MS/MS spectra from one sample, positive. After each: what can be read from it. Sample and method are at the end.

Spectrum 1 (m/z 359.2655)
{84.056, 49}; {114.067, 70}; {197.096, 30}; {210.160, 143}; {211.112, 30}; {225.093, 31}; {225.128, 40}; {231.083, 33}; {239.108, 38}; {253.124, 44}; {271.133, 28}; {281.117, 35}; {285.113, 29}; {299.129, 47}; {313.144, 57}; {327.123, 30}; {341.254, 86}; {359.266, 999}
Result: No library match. Formula: undetermined. Small ions: 114.067 C4H8N3O+, 84.056 C3H6N3+. Retention 364 s.

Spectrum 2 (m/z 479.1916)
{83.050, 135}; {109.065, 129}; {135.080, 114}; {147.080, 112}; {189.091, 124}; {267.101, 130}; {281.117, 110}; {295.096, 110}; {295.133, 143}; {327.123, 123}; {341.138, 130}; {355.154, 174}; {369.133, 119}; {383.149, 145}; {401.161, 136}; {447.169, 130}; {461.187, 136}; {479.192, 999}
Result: Best ion formula, uncertain: C24H31O10+. Retention 368 s.
Assigned peaks: 83.050 = C5H7O+; 109.065 = C7H9O+; 135.080 = C9H11O+; 147.080 = C10H11O+; 189.091 = C12H13O2+; 355.154 = C21H23O5+ (loss of C3H8O5); 401.161 = C22H25O7+ (loss of C2H6O3); 479.192 = C24H31O10+ precursor

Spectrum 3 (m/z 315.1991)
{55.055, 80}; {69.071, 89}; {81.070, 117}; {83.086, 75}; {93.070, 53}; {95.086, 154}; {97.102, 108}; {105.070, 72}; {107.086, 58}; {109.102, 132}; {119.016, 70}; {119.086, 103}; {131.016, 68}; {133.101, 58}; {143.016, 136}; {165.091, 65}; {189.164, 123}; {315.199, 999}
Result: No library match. Tentative formulas, best first: C17H31O3S+ (score 0.89, explains 82%). Assuming C17H31O3S+: fragment formulas: 189.164 C14H21+, 165.091 C10H13O2+, 143.016 C6H7O2S+, 133.101 C10H13+, 131.016 C5H7O2S+, 119.086 C9H11+, 119.016 C4H7O2S+, 109.102 C8H13+, 107.086 C8H11+, 105.070 C8H9+, 97.102 C7H13+, 95.086 C7H11+, 93.070 C7H9+, 83.086 C6H11+, 81.070 C6H9+, 69.071 C5H9+, 55.055 C4H7+. Retention 366 s.

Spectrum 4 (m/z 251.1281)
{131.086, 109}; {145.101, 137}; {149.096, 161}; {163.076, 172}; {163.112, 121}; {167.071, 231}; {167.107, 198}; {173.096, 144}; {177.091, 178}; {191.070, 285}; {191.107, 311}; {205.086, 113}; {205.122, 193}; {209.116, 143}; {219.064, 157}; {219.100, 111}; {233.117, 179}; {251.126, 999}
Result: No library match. Formula: undetermined. Mass differences fit CH2O2 to 205.122, C2H6O to 205.086, C2H4O2 to 191.107. Small ions: 163.112 C11H15O+, 149.096 C10H13O+, 145.101 C11H13+, 131.086 C10H11+. Retention 360 s.

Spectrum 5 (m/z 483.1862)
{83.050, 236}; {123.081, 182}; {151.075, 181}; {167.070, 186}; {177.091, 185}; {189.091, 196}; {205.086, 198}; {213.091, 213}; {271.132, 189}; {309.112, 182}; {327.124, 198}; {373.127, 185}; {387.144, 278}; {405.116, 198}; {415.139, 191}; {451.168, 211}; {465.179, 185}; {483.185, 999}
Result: Best ion formula, uncertain: C23H31O11+. This ion alone may not settle the call. Retention 361 s.
Assigned peaks: 83.050 = C5H7O+; 123.081 = C8H11O+; 151.075 = C9H11O2+; 167.070 = C9H11O3+; 177.091 = C11H13O2+; 189.091 = C12H13O2+; 205.086 = C12H13O3+; 213.091 = C14H13O2+; 415.139 = C22H23O8+ (loss of CH8O3); 483.185 = C23H31O11+ precursor

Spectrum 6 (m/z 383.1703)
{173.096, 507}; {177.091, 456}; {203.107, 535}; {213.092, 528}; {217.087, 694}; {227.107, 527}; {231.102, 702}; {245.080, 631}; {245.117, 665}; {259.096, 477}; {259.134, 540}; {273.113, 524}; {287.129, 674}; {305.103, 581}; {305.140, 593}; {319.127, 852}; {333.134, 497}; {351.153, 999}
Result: Reads as calcium adduct ion (CaC14H30N3O5Na+). Retention 358 s.

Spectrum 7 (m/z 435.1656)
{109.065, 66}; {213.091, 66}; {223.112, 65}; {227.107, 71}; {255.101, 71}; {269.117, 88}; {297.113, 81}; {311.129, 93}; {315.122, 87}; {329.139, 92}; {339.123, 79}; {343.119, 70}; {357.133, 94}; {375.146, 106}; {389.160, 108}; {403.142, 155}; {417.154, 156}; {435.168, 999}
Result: Likely formula C22H26O9 ([M+H]+, ion C22H27O9+). Retention 356 s.
Assigned peaks: 109.065 = C7H9O+; 213.091 = C14H13O2+; 223.112 = C16H15O+; 227.107 = C15H15O2+; 269.117 = C17H17O3+ (loss of C5H10O6); 297.113 = C18H17O4+ (loss of C4H10O5); 311.129 = C19H19O4+ (loss of C3H8O5); 329.139 = C19H21O5+ (loss of C3H6O4); 343.119 = C19H19O6+ (loss of C3H8O3); 389.160 = C21H25O7+ (loss of CH2O2); 435.168 = C22H27O9+ precursor

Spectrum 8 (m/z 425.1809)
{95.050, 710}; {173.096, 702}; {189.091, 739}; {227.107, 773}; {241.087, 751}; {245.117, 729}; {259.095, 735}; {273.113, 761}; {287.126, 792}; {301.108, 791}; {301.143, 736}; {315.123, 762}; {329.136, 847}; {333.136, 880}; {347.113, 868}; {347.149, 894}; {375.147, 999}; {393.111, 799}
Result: Likely formula C21H28O9 ([M+H]+, ion C21H29O9+). Retention 359 s.
Assigned peaks: 95.050 = C6H7O+; 173.096 = C12H13O+; 189.091 = C12H13O2+; 227.107 = C15H15O2+ (loss of C6H14O7); 273.113 = C16H17O4+ (loss of C5H12O5); 315.123 = C18H19O5+ (loss of C3H10O4); 347.113 = C18H19O7+ (loss of C3H10O2); 347.149 = C19H23O6+ (loss of C2H6O3)

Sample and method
Source given for the study: dissolved organic matter
Acquired on: Q Exactive Plus
Preparation in this study: Solid-phase extraction (PPL) of DOM; LC-MS/MS on Q Exactive Plus, positive mode, MS2 acquisition.
This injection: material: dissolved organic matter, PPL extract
Project: NIOZ data for DOM interlaboratory study
Keywords: NIOZ DOM interlaboratory study data
